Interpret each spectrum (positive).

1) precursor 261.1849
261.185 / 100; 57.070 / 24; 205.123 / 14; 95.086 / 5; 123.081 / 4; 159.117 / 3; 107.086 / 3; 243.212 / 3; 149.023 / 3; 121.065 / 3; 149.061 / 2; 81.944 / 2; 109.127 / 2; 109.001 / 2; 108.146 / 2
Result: Ion C17H25O2+, likely [M+H]+ of C17H24O2; structure open. Eluted at 514 s.
Assigned peaks: m/z 57.070 C4H9+ | m/z 95.086 C7H11+ | m/z 107.086 C8H11+ | m/z 121.065 C8H9O+ | m/z 149.061 C9H9O2+ | m/z 159.117 C12H15+ | m/z 205.123 C13H17O2+ | m/z 261.185 precursor

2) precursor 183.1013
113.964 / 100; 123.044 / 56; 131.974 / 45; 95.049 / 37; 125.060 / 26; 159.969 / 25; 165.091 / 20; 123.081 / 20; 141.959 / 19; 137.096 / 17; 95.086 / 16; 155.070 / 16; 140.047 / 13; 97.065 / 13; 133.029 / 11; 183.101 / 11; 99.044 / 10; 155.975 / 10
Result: Ion C10H15O3+, likely [M+H]+ of C10H14O3; structure open. Eluted at 515 s.
Assigned peaks: m/z 95.049 C6H7O+ | m/z 95.086 C7H11+ | m/z 97.065 C6H9O+ | m/z 99.044 C5H7O2+ | m/z 123.044 C7H7O2+ | m/z 125.060 C7H9O2+ | m/z 137.096 C9H13O+ | m/z 140.047 C7H8O3+• | m/z 155.070 C8H11O3+ | m/z 165.091 C10H13O2+ | m/z 183.101 precursor

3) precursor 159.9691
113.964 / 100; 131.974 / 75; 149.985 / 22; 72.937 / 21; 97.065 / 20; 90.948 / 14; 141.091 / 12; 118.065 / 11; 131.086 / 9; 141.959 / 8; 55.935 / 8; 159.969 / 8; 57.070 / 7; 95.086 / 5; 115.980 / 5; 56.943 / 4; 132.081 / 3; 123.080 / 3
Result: Reads as inorganic or metal-containing ion. Eluted at 515 s.

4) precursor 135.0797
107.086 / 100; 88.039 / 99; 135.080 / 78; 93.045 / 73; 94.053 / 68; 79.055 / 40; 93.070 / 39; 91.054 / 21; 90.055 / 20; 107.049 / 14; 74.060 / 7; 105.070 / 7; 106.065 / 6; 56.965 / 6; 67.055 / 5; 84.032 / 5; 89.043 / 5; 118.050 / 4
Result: Losses from the precursor: CO to 107.086, C2H4 to 107.049, C2H2O to 93.070. Small ions: 107.086 C8H11+, 107.049 C7H7O+, 106.065 C7H8N+, 105.070 C8H9+, 93.070 C7H9+, 93.045 C5H5N2+, 91.054 C7H7+, 79.055 C6H7+, 67.055 C5H7+. Eluted at 515 s.

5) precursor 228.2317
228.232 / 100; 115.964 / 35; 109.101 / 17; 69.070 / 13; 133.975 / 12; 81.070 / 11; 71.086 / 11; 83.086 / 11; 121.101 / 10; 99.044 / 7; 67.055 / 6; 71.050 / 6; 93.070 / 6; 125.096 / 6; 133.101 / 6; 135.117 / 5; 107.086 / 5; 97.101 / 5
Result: Best ion formula, uncertain: C14H30NO+. A better scan would help confirm this. Eluted at 516 s.
Assigned peaks: m/z 67.055 C5H7+ | m/z 69.070 C5H9+ | m/z 71.050 C4H7O+ | m/z 71.086 C5H11+ | m/z 81.070 C6H9+ | m/z 83.086 C6H11+ | m/z 93.070 C7H9+ | m/z 97.101 C7H13+ | m/z 107.086 C8H11+ | m/z 109.101 C8H13+ | m/z 228.232 precursor

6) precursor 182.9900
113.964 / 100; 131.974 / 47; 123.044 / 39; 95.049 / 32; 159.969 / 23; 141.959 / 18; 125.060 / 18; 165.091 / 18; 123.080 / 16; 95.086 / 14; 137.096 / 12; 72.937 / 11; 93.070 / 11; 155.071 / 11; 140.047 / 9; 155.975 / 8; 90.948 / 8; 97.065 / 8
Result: Reads as inorganic or metal-containing ion. A better scan would help confirm this. Eluted at 516 s.

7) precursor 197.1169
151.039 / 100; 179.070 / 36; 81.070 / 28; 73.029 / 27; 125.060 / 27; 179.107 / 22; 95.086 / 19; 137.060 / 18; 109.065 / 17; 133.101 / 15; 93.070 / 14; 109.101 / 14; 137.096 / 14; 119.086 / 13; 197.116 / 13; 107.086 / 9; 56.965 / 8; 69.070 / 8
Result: The ion is C11H17O3+. Eluted at 518 s.
Assigned peaks: m/z 69.070 C5H9+ | m/z 73.029 C3H5O2+ | m/z 81.070 C6H9+ | m/z 93.070 C7H9+ | m/z 95.086 C7H11+ | m/z 107.086 C8H11+ | m/z 109.065 C7H9O+ | m/z 109.101 C8H13+ | m/z 119.086 C9H11+ | m/z 125.060 C7H9O2+ | m/z 137.060 C8H9O2+ | m/z 137.096 C9H13O+ | m/z 179.107 C11H15O2+ | m/z 197.116 precursor
Structure candidates for C11H16O3 [M+H]+, most likely first: 0.11 Loliolide, CC1(C)CC(O)CC2(C)OC(=O)C=C12 | 0.89 none of these

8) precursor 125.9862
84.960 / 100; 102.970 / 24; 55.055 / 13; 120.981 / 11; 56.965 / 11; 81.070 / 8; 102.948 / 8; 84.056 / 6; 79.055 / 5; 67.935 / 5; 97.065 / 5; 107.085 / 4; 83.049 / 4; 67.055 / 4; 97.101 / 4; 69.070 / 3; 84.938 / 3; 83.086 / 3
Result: Probably not a sample metabolite as such: calcium adduct ion, CaC3H4NO2+. A better scan would help confirm this. Eluted at 519 s.

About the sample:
Sample origin: Homo sapiens
Instrument: Q Exactive
Study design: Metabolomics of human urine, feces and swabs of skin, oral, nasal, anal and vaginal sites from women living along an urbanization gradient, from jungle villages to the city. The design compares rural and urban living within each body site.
Material: anal region
Extract: ethanol-water (9:1)
Clinical group: healthy
Method: C18 positive ESI, Q Exactive
Project: Amerindians UrbanizationGradient
